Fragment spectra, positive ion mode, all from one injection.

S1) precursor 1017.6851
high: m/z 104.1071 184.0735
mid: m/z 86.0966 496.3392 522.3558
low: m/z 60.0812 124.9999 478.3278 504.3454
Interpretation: Fragments with one fitting formula: 104.1071 C5H14NO+, 86.0966 C5H12N+. Often a marker: 104.1071 (choline); isomers are possible. Formula: undetermined. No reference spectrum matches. Eluted at 6.3 min.

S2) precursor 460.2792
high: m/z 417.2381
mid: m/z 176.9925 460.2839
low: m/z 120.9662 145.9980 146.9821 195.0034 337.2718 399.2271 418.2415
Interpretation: A weak lead: LPE O-16:1, C21H44NO6P, [M+Na]+. Estimated probability 0.54. Eluted at 6.3 min.
Peak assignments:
- 145.9980 C2H6NNaO3P+
- 146.9821 C2H5NaO4P+
- 176.9925 C3H7NaO5P+
- 195.0034 C3H9NaO6P+
- 399.2271 C19H37NaO5P+ (loss of C2H7NO)
- 417.2381 C19H39NaO6P+ (loss of C2H5N)
- 460.2839 C21H44NNaO6P+ precursor

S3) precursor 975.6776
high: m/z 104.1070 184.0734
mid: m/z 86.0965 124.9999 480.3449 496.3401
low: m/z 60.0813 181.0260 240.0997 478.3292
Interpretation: Fragments with one fitting formula: 104.1070 C5H14NO+, 86.0965 C5H12N+, 60.0813 C3H10N+. Often a marker: 104.1070 (choline); isomers are possible. Formula: undetermined. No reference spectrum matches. Eluted at 6.3 min.

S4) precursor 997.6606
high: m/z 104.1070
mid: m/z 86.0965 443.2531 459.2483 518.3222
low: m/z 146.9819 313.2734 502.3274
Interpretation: Fragments with one fitting formula: 104.1070 C5H14NO+, 86.0965 C5H12N+. Often a marker: 104.1070 (choline), 86.0965 (leucine or isoleucine immonium); isomers are possible. Formula: undetermined. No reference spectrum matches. Eluted at 6.3 min.

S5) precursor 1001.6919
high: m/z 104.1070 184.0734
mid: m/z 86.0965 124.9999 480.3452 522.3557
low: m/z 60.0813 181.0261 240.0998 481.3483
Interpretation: Fragments with one fitting formula: 104.1070 C5H14NO+, 86.0965 C5H12N+, 60.0813 C3H10N+. Often a marker: 104.1070 (choline); isomers are possible. Formula: undetermined. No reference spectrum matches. Eluted at 6.3 min.

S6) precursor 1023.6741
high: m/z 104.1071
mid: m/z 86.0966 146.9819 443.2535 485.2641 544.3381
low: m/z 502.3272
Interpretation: Fragments with one fitting formula: 104.1071 C5H14NO+, 86.0966 C5H12N+. Often a marker: 104.1071 (choline), 86.0966 (leucine or isoleucine immonium); isomers are possible. Formula: undetermined. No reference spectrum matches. Eluted at 6.3 min.

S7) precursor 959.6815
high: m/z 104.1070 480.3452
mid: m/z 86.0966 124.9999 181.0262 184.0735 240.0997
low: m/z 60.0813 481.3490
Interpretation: Best ion formula, uncertain: C48H101N2O12P2+. Estimated probability 0.69. Eluted at 6.3 min.
Peak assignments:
- 60.0813 C3H10N+
- 86.0966 C5H12N+
- 104.1070 C5H14NO+
- 124.9999 C2H6O4P+
- 181.0262 C5H10O5P+
- 184.0735 C5H15NO4P+
- 240.0997 C8H19NO5P+
- 480.3452 C24H51NO6P+

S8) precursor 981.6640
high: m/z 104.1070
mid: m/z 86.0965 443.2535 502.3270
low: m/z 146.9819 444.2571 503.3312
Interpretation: Probably LPC O-16:1, C24H50NO6P, as [2M+Na]+. Another ion of the same compound would help confirm this. Estimated probability 0.75. Eluted at 6.3 min.
Peak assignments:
- 86.0965 C5H12N+
- 104.1070 C5H14NO+
- 502.3270 C24H50NNaO6P+

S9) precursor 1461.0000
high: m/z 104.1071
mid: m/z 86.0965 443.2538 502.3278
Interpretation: Fragments with one fitting formula: 104.1071 C5H14NO+, 86.0965 C5H12N+. Often a marker: 104.1071 (choline), 86.0965 (leucine or isoleucine immonium); isomers are possible. Formula: undetermined. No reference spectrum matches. Eluted at 6.4 min.

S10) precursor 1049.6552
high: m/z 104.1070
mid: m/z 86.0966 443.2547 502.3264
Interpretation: Fragments with one fitting formula: 104.1070 C5H14NO+, 86.0966 C5H12N+. Often a marker: 104.1070 (choline), 86.0966 (leucine or isoleucine immonium); isomers are possible. Formula: undetermined. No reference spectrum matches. Eluted at 6.4 min.

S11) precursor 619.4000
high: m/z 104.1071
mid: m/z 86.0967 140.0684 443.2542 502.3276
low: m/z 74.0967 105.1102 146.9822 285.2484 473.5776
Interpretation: Fragments with one fitting formula: 104.1071 C5H14NO+, 86.0967 C5H12N+. Often a marker: 104.1071 (choline), 86.0967 (leucine or isoleucine immonium); isomers are possible. Formula: undetermined. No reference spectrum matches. Eluted at 6.4 min.

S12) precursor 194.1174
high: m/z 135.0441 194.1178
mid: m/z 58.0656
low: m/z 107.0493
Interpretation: Tentatively (4-carboxyphenyl)methyl-trimethylazanium, C[N+](C)(C)Cc1ccc(C(=O)O)cc1 (C11H16NO2, [M]+). Estimated probability 0.58. Eluted at 6.4 min.
Peak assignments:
- 58.0656 C3H8N+ (loss of C8H8O2)
- 107.0493 C7H7O+ (loss of C4H9NO)
- 135.0441 C8H7O2+ (loss of C3H9N)
- 194.1178 C11H16NO2+ precursor
Possible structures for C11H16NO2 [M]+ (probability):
- (4-carboxyphenyl)methyl-trimethylazanium, C[N+](C)(C)Cc1ccc(C(=O)O)cc1, p=0.58
- (3-carboxyphenyl)methyl-trimethylazanium, C[N+](C)(C)Cc1cccc(C(=O)O)c1, p=0.06
- other, p=0.36

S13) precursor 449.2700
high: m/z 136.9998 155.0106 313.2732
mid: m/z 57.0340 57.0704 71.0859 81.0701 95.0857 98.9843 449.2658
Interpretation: Fragments with one fitting formula: 95.0857 C7H11+, 81.0701 C6H9+, 71.0859 C5H11+, 57.0704 C4H9+, 57.0340 C3H5O+. Formula: undetermined. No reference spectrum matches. Eluted at 6.4 min.

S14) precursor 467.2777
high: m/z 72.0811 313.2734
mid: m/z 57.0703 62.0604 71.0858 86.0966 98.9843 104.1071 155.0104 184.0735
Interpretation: Fragments with one fitting formula: 104.1071 C5H14NO+, 86.0966 C5H12N+, 72.0811 C4H10N+, 71.0858 C5H11+, 62.0604 C2H8NO+, 57.0703 C4H9+. Often a marker: 104.1071 (choline); isomers are possible. Formula: undetermined. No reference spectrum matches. Eluted at 6.4 min.

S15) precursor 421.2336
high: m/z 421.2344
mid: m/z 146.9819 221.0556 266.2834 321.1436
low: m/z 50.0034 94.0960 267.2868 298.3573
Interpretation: Tentatively Tri(butoxyethyl)phosphate, CCCCOCCOP(=O)(OCCOCCCC)OCCOCCCC (C18H39O7P, [M+Na]+). Likely class: Organic phosphoric acids and derivatives. Estimated probability 0.51. Eluted at 6.5 min.
Peak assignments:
- 146.9819 C2H5NaO4P+
- 221.0556 C6H15NaO5P+
- 321.1436 C12H27NaO6P+ (loss of C6H12O)
- 421.2344 C18H39NaO7P+ precursor
Possible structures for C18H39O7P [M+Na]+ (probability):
- Tri(butoxyethyl)phosphate, CCCCOCCOP(=O)(OCCOCCCC)OCCOCCCC, p=0.51
- tris[2-(2-methylpropoxy)ethyl] phosphate, CC(C)COCCOP(=O)(OCCOCC(C)C)OCCOCC(C)C, p=0.19
- tris[2-[(2-methylpropan-2-yl)oxy]ethyl] phosphate, CC(C)(C)OCCOP(=O)(OCCOC(C)(C)C)OCCOC(C)(C)C, p=0.04
- tris[1-(2-methylpropoxy)ethyl] phosphate, CC(C)COC(C)OP(=O)(OC(C)OCC(C)C)OC(C)OCC(C)C, p=0.03
- other, p=0.23

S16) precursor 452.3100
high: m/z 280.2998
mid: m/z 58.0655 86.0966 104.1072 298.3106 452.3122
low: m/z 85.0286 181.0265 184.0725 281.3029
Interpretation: Fragments with one fitting formula: 104.1072 C5H14NO+, 86.0966 C5H12N+, 85.0286 C4H5O2+, 58.0655 C3H8N+. Often a marker: 104.1072 (choline); isomers are possible. Formula: undetermined. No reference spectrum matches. Eluted at 6.5 min.

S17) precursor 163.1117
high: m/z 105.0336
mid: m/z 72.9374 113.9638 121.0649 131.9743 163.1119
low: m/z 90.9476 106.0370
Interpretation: Best ion formula, uncertain: C11H15O+. Estimated probability 0.63. Eluted at 6.5 min.
Peak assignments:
- 105.0336 C7H5O+ (loss of C4H10)
- 121.0649 C8H9O+ (loss of C3H6)
- 163.1119 C11H15O+ precursor
Possible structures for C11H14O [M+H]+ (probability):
- 4'-Isopropylacetophenone, CC(=O)c1ccc(C(C)C)cc1, p=0.34
- other, p=0.66

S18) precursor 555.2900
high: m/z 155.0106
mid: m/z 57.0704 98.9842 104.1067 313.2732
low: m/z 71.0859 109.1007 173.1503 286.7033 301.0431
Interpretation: A weak lead: LPI 16:0, C25H49O12P, [M+H-H2O]+. Estimated probability 0.62. Eluted at 6.5 min.
Peak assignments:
- 57.0704 C4H9+
- 71.0859 C5H11+
- 98.9842 H4O4P+
- 109.1007 C8H13+
- 155.0106 C3H8O5P+
- 313.2732 C19H37O3+

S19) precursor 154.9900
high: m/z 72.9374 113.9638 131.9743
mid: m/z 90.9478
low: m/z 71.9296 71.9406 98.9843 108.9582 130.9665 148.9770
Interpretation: Likely inorganic or metal-containing ion. Estimated probability 0.80. Eluted at 6.6 min.

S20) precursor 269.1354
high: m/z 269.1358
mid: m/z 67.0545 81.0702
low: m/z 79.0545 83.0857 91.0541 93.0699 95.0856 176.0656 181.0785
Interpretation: C12H22NaO5+; most likely C12H22O5 as [M+Na]+. No structure assigned. This scan alone may not settle the call. Estimated probability 0.77. Eluted at 6.7 min.
Peak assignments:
- 67.0545 C5H7+
- 79.0545 C6H7+ (loss of C6H15NaO5)
- 81.0702 C6H9+ (loss of C6H13NaO5)
- 83.0857 C6H11+ (loss of C6H11NaO5)
- 91.0541 C7H7+ (loss of C5H15NaO5)
- 93.0699 C7H9+ (loss of C5H13NaO5)
- 95.0856 C7H11+ (loss of C5H11NaO5)
- 269.1358 C12H22NaO5+ precursor

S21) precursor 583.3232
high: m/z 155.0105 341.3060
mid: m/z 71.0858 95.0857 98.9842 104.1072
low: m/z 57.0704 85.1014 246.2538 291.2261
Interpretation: Probably LPI 18:0, C27H53O12P, as [M+H-H2O]+. Estimated probability 0.81. Eluted at 6.7 min.
Peak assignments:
- 57.0704 C4H9+
- 71.0858 C5H11+
- 85.1014 C6H13+
- 95.0857 C7H11+
- 98.9842 H4O4P+
- 155.0105 C3H8O5P+
- 341.3060 C21H41O3+

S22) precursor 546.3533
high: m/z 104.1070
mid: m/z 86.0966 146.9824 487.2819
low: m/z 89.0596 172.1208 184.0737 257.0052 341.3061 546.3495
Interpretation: C26H54NNaO7P+; most likely C26H54NO7P as [M+Na]+. No structure assigned. Likely class: Glycerophospholipids. Estimated probability 0.97. Eluted at 6.7 min.
Peak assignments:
- 86.0966 C5H12N+
- 104.1070 C5H14NO+
- 146.9824 C2H5NaO4P+
- 341.3061 C21H41O3+
- 487.2819 C23H45NaO7P+ (loss of C3H9N)
- 546.3495 C26H54NNaO7P+ precursor

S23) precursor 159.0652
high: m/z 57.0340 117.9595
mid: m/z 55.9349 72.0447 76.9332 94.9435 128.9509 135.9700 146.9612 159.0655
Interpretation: C7H11O4+; most likely C7H10O4 as [M+H]+. No structure assigned. Eluted at 6.7 min.

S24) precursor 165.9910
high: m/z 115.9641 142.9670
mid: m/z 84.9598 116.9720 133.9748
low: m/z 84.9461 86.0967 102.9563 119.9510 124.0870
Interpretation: Likely inorganic or metal-containing ion. Estimated probability 0.80. Eluted at 6.8 min.

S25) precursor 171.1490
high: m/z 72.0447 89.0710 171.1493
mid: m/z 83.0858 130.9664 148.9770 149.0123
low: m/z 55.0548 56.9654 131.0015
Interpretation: C9H19N2O+; most likely C9H18N2O as [M+H]+. No structure assigned. Estimated probability 0.88. Eluted at 6.8 min.
Peak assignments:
- 55.0548 C4H7+ (loss of C5H12N2O)
- 72.0447 C3H6NO+ (loss of C6H13N)
- 83.0858 C6H11+ (loss of C3H8N2O)
- 89.0710 C3H9N2O+ (loss of C6H10)
- 171.1493 C9H19N2O+ precursor
Possible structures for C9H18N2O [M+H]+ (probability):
- 3-Cyclohexyl-1,1-dimethylurea, CN(C)C(=O)NC1CCCCC1, p=0.27
- other, p=0.73

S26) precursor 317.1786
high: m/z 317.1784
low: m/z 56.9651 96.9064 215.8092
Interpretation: Best ion formula, uncertain: C17H25N4S+. This scan alone may not settle the call. Eluted at 6.8 min.

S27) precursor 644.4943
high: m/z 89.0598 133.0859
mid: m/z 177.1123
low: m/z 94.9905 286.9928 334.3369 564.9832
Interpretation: C32H70NO11+; most likely C32H66O11 as [M+NH4]+. No structure assigned. Likely class: Organooxygen compounds. Estimated probability 0.86. Eluted at 6.8 min.
Peak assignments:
- 89.0598 C4H9O2+
- 133.0859 C6H13O3+
- 177.1123 C8H17O4+
Possible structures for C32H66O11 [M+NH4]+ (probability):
- CCCCCCCCCCCCOCCOCCOCCOCCOCCOCCOCCOCCOCCOCCO, p=0.37
- CC(C)CC(C)CC(CC(C)C)OCCOCCOCCOCCOCCOCCOCCOCCOCCOCCO, p=0.06
- CCCCCCCCCCC(C)OCCOCCOCCOCCOCCOCCOCCOCCOCCOCCO (in silico), p=0.04
- other, p=0.53

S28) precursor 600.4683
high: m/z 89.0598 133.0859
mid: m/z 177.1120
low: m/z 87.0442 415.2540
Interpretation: Likely Polidocanol, CCCCCCCCCCCCOCCOCCOCCOCCOCCOCCOCCOCCOCCO or a close isomer (C30H62O10, [M+NH4]+). Likely class: Organooxygen compounds. Estimated probability 0.86. Eluted at 6.9 min.
Peak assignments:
- 87.0442 C4H7O2+
- 89.0598 C4H9O2+
- 133.0859 C6H13O3+
- 177.1120 C8H17O4+
- 415.2540 C18H39O10+ (loss of C12H27N)
Possible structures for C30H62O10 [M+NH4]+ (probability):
- Polidocanol, CCCCCCCCCCCCOCCOCCOCCOCCOCCOCCOCCOCCOCCO, p=0.86
- other, p=0.14

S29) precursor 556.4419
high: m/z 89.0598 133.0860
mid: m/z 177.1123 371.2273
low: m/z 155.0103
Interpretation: Likely Octaethylene glycol monododecyl ether, CCCCCCCCCCCCOCCOCCOCCOCCOCCOCCOCCOCCO or a close isomer (C28H58O9, [M+NH4]+). Likely class: Organooxygen compounds. Estimated probability 0.74. Eluted at 6.9 min.
Peak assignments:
- 89.0598 C4H9O2+
- 133.0860 C6H13O3+
- 177.1123 C8H17O4+
- 371.2273 C16H35O9+ (loss of C12H27N)
Possible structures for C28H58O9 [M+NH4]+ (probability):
- Octaethylene glycol monododecyl ether, CCCCCCCCCCCCOCCOCCOCCOCCOCCOCCOCCOCCO, p=0.74
- other, p=0.26

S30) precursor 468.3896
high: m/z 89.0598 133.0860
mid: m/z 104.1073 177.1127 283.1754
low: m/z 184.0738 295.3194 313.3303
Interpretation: C24H54NO7+; most likely C24H50O7 as [M+NH4]+. No structure assigned. Likely class: Organooxygen compounds. Estimated probability 0.89. Eluted at 6.9 min.
Peak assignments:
- 283.1754 C12H27O7+ (loss of C12H27N)
Possible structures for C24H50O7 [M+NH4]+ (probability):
- Hexaethylene glycol monododecyl ether, CCCCCCCCCCCCOCCOCCOCCOCCOCCOCCO, p=0.15
- CCCCCCCCCCC(C)OCCOCCOCCOCCOCCOCCO (in silico), p=0.05
- CCCCCCCC(CCCC)OCCOCCOCCOCCOCCOCCO, p=0.04
- other, p=0.76

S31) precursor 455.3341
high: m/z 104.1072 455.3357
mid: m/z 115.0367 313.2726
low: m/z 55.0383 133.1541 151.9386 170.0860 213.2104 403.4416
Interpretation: Best ion formula, uncertain: C24H48NaO6+. This scan alone may not settle the call. Eluted at 6.9 min.

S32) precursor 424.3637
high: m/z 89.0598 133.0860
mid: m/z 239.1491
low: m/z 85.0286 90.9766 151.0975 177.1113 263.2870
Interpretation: Likely Laureth-5, CCCCCCCCCCCCOCCOCCOCCOCCOCCO or a close isomer (C22H46O6, [M+NH4]+). Likely class: Organooxygen compounds. Estimated probability 0.77. Eluted at 6.9 min.
Peak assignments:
- 85.0286 C4H5O2+
- 151.0975 C6H15O4+
- 239.1491 C10H23O6+ (loss of C12H27N)
Possible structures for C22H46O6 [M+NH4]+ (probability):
- Laureth-5, CCCCCCCCCCCCOCCOCCOCCOCCOCCO, p=0.49
- CCCCCCCCCCC(C)OCCOCCOCCOCCOCCO, p=0.17
- CCCCCCCCCC(CC)OCCOCCOCCOCCOCCO, p=0.09
- CCCCCCCC(CCCC)OCCOCCOCCOCCOCCO, p=0.04
- other, p=0.21

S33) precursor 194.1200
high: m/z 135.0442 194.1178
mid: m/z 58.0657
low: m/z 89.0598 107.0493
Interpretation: C11H16NO2+; most likely C11H15NO2 as [M+H]+. No structure assigned. Estimated probability 0.83. Eluted at 6.9 min.
Peak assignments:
- 58.0657 C3H8N+ (loss of C8H8O2)
- 107.0493 C7H7O+ (loss of C4H9NO)
- 135.0442 C8H7O2+ (loss of C3H9N)
- 194.1178 C11H16NO2+ precursor
Possible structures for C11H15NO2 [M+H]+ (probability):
- Butyl 4-aminobenzoate, CCCCOC(=O)c1ccc(N)cc1, p=0.20
- pentyl pyridine-4-carboxylate, CCCCCOC(=O)c1ccncc1, p=0.04
- other, p=0.76

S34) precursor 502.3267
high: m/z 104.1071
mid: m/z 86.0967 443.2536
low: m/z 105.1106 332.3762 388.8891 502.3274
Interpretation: C24H50NNaO6P+; most likely C24H50NO6P as [M+Na]+. No structure assigned. Likely class: Glycerophospholipids. Estimated probability 0.99. Eluted at 6.9 min.
Peak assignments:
- 86.0967 C5H12N+
- 104.1071 C5H14NO+
- 443.2536 C21H41NaO6P+ (loss of C3H9N)
- 502.3274 C24H50NNaO6P+ precursor

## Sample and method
Source: Mus musculus
Mass spectrometer: Q Exactive
Preparation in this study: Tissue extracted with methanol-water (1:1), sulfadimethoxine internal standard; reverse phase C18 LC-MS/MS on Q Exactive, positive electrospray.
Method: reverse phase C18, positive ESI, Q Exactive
Extract: methanol-water (1:1)
Material: stomach
Data set: ABX 3D Mouse Plates 1-16
